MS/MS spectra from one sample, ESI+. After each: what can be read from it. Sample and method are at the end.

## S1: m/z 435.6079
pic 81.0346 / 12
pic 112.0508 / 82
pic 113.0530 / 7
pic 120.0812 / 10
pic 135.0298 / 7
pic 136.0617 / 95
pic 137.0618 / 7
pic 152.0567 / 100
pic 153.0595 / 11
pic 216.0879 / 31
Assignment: Low-mass fragments fit 136.0617 C5H6N5+, 135.0298 C5H3N4O+, 120.0812 C8H10N+, 112.0508 C4H6N3O+. Commonly read as 136.0617 (protonated adenine), though other structures fit. Elutes at 181 s.

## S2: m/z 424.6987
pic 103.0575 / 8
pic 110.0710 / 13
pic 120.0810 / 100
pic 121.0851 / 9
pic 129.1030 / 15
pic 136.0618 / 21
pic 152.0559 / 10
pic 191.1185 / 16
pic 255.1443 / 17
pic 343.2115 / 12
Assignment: Low-mass fragments fit 136.0618 C5H6N5+, 120.0810 C8H10N+, 110.0710 C5H8N3+. Commonly read as 136.0618 (protonated adenine), 120.0810 (phenylalanine immonium), though other structures fit. Elutes at 197 s.

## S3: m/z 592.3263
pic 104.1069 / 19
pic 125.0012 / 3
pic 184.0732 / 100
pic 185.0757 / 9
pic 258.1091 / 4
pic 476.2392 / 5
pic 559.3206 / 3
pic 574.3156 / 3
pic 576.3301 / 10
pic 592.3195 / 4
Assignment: Ion formula probably C28H51NO10P+. A better scan would help confirm this. Elutes at 286 s.
Peak formulas, by exact mass: 592.3195 = C28H51NO10P+ (precursor) | 184.0732 = C5H15NO4P+ | 104.1069 = C5H14NO+
Candidates for C28H50NO10P [M+H]+, with the chance of each: 2-(prostaglandin H2)-glycero-3-phosphocholine, CCCCCC(O)C=CC1C2CC(OO2)C1CC=CCCCC(=O)OC(CO)COP(=O)([O-])OCC[N+](C)(C)C (0.16) | 2-(prostaglandin E2)-glycero-3-phosphocholine, CCCCCC(O)C=CC1C(O)CC(=O)C1CC=CCCCC(=O)OC(CO)COP(=O)([O-])OCC[N+](C)(C)C (0.15) | none of these (0.69)

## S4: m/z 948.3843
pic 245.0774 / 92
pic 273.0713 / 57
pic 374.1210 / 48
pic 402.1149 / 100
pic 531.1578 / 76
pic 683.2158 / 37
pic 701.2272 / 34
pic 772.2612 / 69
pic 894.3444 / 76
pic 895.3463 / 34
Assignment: Unknown. Elutes at 241 s.

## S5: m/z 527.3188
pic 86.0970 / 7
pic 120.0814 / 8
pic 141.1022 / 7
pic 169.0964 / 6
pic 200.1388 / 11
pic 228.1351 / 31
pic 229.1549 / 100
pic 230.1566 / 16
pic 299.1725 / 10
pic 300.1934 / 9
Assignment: Ion C24H43N6O7+, likely [M+H]+ of C24H42N6O7; structure open. Elutes at 233 s.
Peak formulas, by exact mass: 299.1725 = C13H23N4O4+ | 229.1549 = C11H21N2O3+ | 228.1351 = C10H18N3O3+ | 200.1388 = C9H18N3O2+ | 169.0964 = C8H13N2O2+ | 141.1022 = C7H13N2O+ | 120.0814 = C8H10N+ | 86.0970 = C5H12N+

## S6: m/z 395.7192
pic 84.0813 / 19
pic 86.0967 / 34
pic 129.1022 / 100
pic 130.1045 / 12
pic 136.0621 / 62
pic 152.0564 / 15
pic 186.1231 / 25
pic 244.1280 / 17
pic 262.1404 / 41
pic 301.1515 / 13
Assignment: Low-mass fragments fit 136.0621 C5H6N5+, 129.1022 C6H13N2O+, 86.0967 C5H12N+, 84.0813 C5H10N+. Commonly read as 136.0621 (protonated adenine), 86.0967 (leucine or isoleucine immonium), 84.0813 (lysine or pipecolate immonium), though other structures fit. Elutes at 187 s.

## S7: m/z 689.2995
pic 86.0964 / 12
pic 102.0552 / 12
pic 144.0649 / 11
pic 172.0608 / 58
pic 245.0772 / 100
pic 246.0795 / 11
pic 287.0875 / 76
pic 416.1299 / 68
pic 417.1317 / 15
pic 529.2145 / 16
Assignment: Ion C28H45N6O14+, likely [M+H]+ of C28H44N6O14; structure open. Elutes at 229 s.
Peak formulas, by exact mass: 529.2145 = C22H33N4O11+ | 416.1299 = C16H22N3O10+ | 287.0875 = C11H15N2O7+ | 245.0772 = C9H13N2O6+ | 172.0608 = C7H10NO4+ | 144.0649 = C6H10NO3+ | 102.0552 = C4H8NO2+ | 86.0964 = C5H12N+

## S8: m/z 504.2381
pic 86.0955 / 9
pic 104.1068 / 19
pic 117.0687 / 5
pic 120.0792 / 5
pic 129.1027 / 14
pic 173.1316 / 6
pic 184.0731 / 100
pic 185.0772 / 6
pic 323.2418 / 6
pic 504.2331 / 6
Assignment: Low-mass fragments fit 129.1027 C6H13N2O+, 104.1068 C5H14NO+. Commonly read as 104.1068 (choline), though other structures fit. Elutes at 286 s.

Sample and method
Organism: Kyphosus vaigiensis
Acquired on: maXis
Preparation in this study: Gut section extracts analysed by untargeted LC-MS/MS on a maXis qTOF instrument; extraction blanks included.
Treatment: mixed Sargassum and Gracilaria diet
Setting: farmed
Material: pyloric caeca
Dataset: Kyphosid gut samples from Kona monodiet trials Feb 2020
Tags: fish, seaweed, digestion, metabolomics
Accession: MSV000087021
